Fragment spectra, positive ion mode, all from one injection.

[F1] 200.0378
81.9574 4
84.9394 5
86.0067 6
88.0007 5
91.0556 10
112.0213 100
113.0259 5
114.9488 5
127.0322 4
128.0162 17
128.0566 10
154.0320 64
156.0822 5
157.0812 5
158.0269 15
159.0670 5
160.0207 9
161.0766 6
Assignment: Ion C8H10NO3S+, likely [M+H]+ of C8H9NO3S; structure open. This scan alone may not settle the call. Estimated probability 0.90. Elutes at 153 s.
Assigned peaks: 158.0269 = C6H8NO2S+ (C2H2O lost); 154.0320 = C7H8NOS+ (CH2O2 lost); 128.0162 = C5H6NOS+ (C3H4O2 lost); 112.0213 = C5H6NS+ (C3H4O3 lost); 86.0067 = C3H4NS+ (C5H6O3 lost)

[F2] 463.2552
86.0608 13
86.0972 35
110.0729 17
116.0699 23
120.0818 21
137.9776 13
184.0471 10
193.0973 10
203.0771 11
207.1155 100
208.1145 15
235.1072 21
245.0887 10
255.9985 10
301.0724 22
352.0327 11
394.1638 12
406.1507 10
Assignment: Tentative composition C23H35N4O6+. Elutes at 176 s.

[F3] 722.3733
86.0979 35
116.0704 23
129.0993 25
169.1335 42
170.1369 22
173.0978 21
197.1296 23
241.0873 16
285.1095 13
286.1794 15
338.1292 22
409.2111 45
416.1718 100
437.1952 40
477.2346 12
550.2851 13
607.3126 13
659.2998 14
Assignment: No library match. Formula: undetermined. By mass alone: 116.0704 C5H10NO2+. Elutes at 164 s.

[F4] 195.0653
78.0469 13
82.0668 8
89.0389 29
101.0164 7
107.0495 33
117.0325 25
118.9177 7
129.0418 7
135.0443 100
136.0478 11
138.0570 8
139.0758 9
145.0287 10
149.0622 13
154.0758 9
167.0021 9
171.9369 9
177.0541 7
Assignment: Ion C10H11O4+, likely [M+H]+ of C10H10O4; structure open. Estimated probability 0.72. Elutes at 171 s.
Assigned peaks: 177.0541 = C10H9O3+ (H2O lost); 145.0287 = C9H5O2+ (CH6O2 lost); 139.0758 = C8H11O2+ (C2O2 lost); 135.0443 = C8H7O2+ (C2H4O2 lost); 107.0495 = C7H7O+ (C3H4O3 lost); 89.0389 = C7H5+ (C3H6O4 lost); 78.0469 = C6H6+•

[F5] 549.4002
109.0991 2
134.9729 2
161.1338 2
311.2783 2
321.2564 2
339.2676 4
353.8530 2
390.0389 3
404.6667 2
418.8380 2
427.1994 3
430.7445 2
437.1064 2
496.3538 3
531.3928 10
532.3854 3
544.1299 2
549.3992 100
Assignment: Ion formula C30H53N4O5+; adduct and structure open. This scan alone may not settle the call. Elutes at 242 s.

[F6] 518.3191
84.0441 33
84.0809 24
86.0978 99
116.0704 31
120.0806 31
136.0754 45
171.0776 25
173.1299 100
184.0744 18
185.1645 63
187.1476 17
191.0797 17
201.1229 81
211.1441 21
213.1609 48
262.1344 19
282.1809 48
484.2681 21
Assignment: Ion C23H44N5O8+, likely [M+H]+ of C23H43N5O8; structure open. This scan alone may not settle the call. Estimated probability 0.75. Elutes at 152 s.
Assigned peaks: 282.1809 = C14H24N3O3+; 262.1344 = C17H16N3+; 213.1609 = C11H21N2O2+; 211.1441 = C11H19N2O2+; 201.1229 = C9H17N2O3+; 187.1476 = C14H19+; 185.1645 = C10H21N2O+; 171.0776 = C7H11N2O3+; 136.0754 = C8H10NO+; 120.0806 = C8H10N+; 116.0704 = C5H10NO2+; 84.0809 = C5H10N+; 84.0441 = C4H6NO+

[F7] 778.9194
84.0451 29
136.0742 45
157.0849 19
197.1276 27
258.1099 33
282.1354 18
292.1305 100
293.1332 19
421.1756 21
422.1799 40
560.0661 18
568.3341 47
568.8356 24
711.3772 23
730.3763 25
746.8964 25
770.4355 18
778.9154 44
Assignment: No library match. Formula: undetermined. Mass differences fit CH4O to 746.8964. By mass alone: 84.0451 C4H6NO+. Commonly read as 84.0451 (glutamate or glutamine fragment), though other structures fit. Elutes at 166 s.

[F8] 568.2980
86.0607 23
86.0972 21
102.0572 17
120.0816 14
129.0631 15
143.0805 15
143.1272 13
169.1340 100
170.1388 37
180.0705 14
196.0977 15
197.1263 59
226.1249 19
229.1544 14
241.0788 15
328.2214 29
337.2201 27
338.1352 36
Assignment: Tentative composition C26H42N5O9+. Estimated probability 0.82. Elutes at 166 s.
Assigned peaks: 338.1352 = C15H20N3O6+; 328.2214 = C11H30N5O6+; 241.0788 = C5H13N4O7+; 229.1544 = C11H21N2O3+; 196.0977 = C10H14NO3+; 169.1340 = C9H17N2O+; 120.0816 = C8H10N+; 86.0972 = C5H12N+; 86.0607 = C4H8NO+

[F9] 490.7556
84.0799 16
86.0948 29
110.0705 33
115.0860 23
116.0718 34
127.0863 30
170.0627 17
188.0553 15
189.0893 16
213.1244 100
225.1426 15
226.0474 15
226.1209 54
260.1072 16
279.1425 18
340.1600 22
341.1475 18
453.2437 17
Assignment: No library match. Formula: undetermined. By mass alone: 116.0718 C5H10NO2+, 115.0860 C5H11N2O+. Elutes at 161 s.

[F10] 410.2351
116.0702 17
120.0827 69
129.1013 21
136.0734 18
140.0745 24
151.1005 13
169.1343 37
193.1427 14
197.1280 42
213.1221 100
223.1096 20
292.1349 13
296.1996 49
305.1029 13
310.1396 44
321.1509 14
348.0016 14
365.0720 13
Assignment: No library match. Formula: undetermined. By mass alone: 169.1343 C9H17N2O+, 116.0702 C5H10NO2+. Elutes at 165 s.

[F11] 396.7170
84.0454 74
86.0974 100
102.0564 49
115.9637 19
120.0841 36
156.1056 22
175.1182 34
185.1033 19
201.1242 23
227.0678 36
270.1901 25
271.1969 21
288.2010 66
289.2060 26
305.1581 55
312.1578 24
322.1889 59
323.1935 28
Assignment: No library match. Formula: undetermined. By mass alone: 86.0974 C5H12N+, 84.0454 C4H6NO+. Commonly read as 86.0974 (leucine or isoleucine immonium), 84.0454 (glutamate or glutamine fragment), though other structures fit. Elutes at 165 s.

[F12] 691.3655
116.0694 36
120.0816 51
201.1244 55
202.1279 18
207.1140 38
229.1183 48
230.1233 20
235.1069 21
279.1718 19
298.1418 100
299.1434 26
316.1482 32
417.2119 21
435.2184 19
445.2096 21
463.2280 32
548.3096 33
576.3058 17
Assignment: Tentative composition C33H51N6O10+. Estimated probability 0.53. Elutes at 195 s.
Assigned peaks: 576.3058 = C28H42N5O8+ (C5H9NO2 lost); 548.3096 = C27H42N5O7+ (C6H9NO3 lost); 463.2280 = C20H35N2O10+; 279.1718 = C15H23N2O3+; 229.1183 = C10H17N2O4+; 207.1140 = C11H15N2O2+; 201.1244 = C9H17N2O3+; 120.0816 = C8H10N+
Candidates for C33H50N6O10 [M+H]+, with the chance of each: CCC(C)C(NC(=O)C(CC(=O)O)NC(=O)C(N)CC(C)C)C(=O)NC(CO)C(=O)NC(Cc1ccccc1)C(=O)N1CCCC1C(=O)O (in silico), p=0.11; something else, p=0.89

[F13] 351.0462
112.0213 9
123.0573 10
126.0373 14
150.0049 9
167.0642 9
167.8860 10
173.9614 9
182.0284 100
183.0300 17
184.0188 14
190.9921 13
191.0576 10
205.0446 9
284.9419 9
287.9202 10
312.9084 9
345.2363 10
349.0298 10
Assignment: Tentative composition C15H15N2O4S2+. This scan alone may not settle the call. Estimated probability 0.61. Elutes at 219 s.
Assigned peaks: 205.0446 = C10H9N2OS+ (C5H6O3S lost); 184.0188 = C8H8O3S+•; 182.0284 = C8H8NO2S+ (C7H7NO2S lost); 167.0642 = C8H11N2S+ (C7H4O4S lost); 150.0049 = C4H8NOS2+; 126.0373 = C6H8NS+; 112.0213 = C5H6NS+

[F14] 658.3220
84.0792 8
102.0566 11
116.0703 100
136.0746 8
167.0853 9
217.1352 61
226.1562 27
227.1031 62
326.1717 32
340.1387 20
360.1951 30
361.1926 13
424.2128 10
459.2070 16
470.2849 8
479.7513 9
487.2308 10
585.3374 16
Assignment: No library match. Formula: undetermined. By mass alone: 116.0703 C5H10NO2+. Elutes at 177 s.

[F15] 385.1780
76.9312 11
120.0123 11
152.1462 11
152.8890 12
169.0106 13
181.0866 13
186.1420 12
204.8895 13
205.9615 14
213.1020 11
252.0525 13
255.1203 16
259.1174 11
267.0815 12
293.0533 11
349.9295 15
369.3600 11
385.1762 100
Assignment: Tentative composition C21H25N2O5+. This scan alone may not settle the call. Some main peaks are unassigned, so the spectrum may be mixed. Elutes at 207 s.

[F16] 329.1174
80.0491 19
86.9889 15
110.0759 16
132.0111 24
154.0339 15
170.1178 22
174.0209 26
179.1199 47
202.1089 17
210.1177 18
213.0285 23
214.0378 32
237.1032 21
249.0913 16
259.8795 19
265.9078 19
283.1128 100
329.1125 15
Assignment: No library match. Formula: undetermined. Mass differences fit CH2O2 to 283.1128. By mass alone: 80.0491 C5H6N+. Elutes at 223 s.

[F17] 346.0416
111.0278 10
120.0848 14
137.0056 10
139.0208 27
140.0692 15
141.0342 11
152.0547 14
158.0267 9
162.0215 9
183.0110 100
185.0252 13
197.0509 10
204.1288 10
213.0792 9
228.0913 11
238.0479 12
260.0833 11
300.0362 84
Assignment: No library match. Formula: undetermined. Mass differences fit CH2O2 to 300.0362. Elutes at 176 s.

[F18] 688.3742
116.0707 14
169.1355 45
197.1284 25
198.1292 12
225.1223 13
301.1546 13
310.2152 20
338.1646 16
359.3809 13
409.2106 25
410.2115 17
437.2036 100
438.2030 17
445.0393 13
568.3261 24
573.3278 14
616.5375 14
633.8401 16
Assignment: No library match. Formula: undetermined. By mass alone: 116.0707 C5H10NO2+. Elutes at 184 s.

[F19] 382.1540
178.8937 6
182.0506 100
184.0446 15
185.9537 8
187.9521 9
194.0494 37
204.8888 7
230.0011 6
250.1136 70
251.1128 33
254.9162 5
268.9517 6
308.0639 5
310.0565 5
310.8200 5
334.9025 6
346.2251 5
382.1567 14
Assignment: Ion C16H24N5O4S+, likely [M+H]+ of C16H23N5O4S; structure open. Class: Purine nucleosides. Estimated probability 0.74. Elutes at 236 s.
Assigned peaks: 382.1567 = C16H24N5O4S+ (precursor); 250.1136 = C11H16N5S+ (C5H8O4 lost); 182.0506 = C6H8N5S+
Candidates for C16H23N5O4S [M+H]+, with the chance of each: CSc1nc(NCC=C(C)C)c2ncn(C3OC(CO)C(O)C3O)c2n1, p=0.48; C=C(C)CCNc1nc(SC)nc2c1ncn2C1OC(CO)C(O)C1O, p=0.08; something else, p=0.44

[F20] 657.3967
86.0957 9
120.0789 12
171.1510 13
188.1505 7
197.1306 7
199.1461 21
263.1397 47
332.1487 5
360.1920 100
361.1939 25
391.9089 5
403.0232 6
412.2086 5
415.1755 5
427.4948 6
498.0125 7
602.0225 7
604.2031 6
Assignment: Tentative composition C34H53N6O7+. Estimated probability 0.58. Elutes at 174 s.
Assigned peaks: 412.2086 = C19H30N3O7+; 360.1920 = C19H26N3O4+; 263.1397 = C14H19N2O3+; 188.1505 = C7H18N5O+; 86.0957 = C5H12N+
Candidates for C34H52N6O7 [M+H]+, with the chance of each: CC(C)C(N)C(=O)NC(C(=O)NC(C(=O)N1CCCC1C(=O)N1CCCC1C(=O)NC(Cc1ccccc1)C(=O)O)C(C)C)C(C)C, p=0.22; something else, p=0.78

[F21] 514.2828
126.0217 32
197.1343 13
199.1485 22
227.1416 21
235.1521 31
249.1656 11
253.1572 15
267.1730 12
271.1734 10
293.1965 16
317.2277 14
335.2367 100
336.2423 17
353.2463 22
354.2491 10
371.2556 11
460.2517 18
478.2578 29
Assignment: Ion C26H44NO7S+, likely [M+H]+ of C26H43NO7S; structure open. Class: Steroids and steroid derivatives. Estimated probability 0.78. Elutes at 215 s.
Assigned peaks: 460.2517 = C26H38NO4S+ (3 H2O lost); 353.2463 = C24H33O2+ (C2H11NO5S lost); 335.2367 = C24H31O+ (C2H13NO6S lost); 317.2277 = C24H29+ (C2H15NO7S lost); 293.1965 = C14H29O6+; 271.1734 = C15H27O2S+; 249.1656 = C19H21+; 235.1521 = C15H23S+; 199.1485 = C15H19+; 126.0217 = C2H8NO3S+
Candidates for C26H43NO7S [M+H]+, with the chance of each: 7-oxo-taurodeoxycholate, CC(CCC(=O)NCCS(=O)(=O)O)C1CCC2C3C(=O)CC4CC(O)CCC4(C)C3CC(O)C12C, p=0.15; CC(CCC(=O)NCCS(=O)(=O)O)C1CCC2C3C(O)CC4CC(=O)CCC4(C)C3CC(O)C12C, p=0.05; CC(CCC(=O)NCCS(=O)(=O)O)C1CCC23C4C(CC(O)C12C)C1(C)CCC(O)CC1CC43O, p=0.03; something else, p=0.77

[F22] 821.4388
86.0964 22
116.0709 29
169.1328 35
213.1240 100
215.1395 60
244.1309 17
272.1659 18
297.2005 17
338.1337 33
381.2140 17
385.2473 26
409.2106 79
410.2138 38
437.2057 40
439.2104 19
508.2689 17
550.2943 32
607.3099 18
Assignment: Ion C38H61N8O12+, likely [M+H]+ of C38H60N8O12; structure open. This scan alone may not settle the call. Estimated probability 0.80. Elutes at 176 s.
Assigned peaks: 297.2005 = C8H25N8O4+; 272.1659 = C17H22NO2+; 215.1395 = C10H19N2O3+; 213.1240 = C10H17N2O3+; 116.0709 = C5H10NO2+; 86.0964 = C5H12N+
Candidates for C38H60N8O12 [M+H]+, with the chance of each: CC(C)CC(NC(=O)C(NC(=O)C1CCCN1C(=O)C(CCC(=O)O)NC(=O)C1CCC(=O)N1)C(C)C)C(=O)NCC(=O)N1CCCC1C(=O)NC(C(=O)O)C(C)C (in silico), p=0.14; something else, p=0.86

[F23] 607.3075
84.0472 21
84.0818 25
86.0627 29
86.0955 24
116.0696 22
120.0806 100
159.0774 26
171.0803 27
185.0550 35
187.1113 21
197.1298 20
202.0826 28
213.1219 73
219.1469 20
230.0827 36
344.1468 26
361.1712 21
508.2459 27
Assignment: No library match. Formula: undetermined. By mass alone: 120.0806 C8H10N+, 84.0818 C5H10N+. Commonly read as 120.0806 (phenylalanine immonium), 84.0818 (lysine or pipecolate immonium), though other structures fit. Elutes at 155 s.

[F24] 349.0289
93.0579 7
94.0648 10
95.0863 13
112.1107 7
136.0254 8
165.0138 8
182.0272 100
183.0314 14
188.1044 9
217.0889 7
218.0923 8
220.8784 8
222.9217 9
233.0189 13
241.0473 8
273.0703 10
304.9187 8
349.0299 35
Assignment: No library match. Formula: undetermined. By mass alone: 95.0863 C7H11+, 94.0648 C6H8N+. Elutes at 232 s.

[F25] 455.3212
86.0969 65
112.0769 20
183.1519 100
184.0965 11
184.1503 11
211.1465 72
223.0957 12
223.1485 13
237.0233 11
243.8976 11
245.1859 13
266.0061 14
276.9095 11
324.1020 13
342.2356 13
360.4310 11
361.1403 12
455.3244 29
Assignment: Ion formula C23H43N4O5+; adduct and structure open. This scan alone may not settle the call. Elutes at 179 s.

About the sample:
Source: Bacteroides caccae
MS platform: maXis
Study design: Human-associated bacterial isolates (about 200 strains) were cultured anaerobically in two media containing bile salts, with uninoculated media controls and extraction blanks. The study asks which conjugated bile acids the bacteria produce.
Strain: Bacteroides caccae CL03T12C61
Extract: methanol
Method: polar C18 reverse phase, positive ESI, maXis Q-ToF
Material: bacterial culture
Time: 72 h anaerobic incubation
Medium: fecal culture medium with bile salts
Dataset: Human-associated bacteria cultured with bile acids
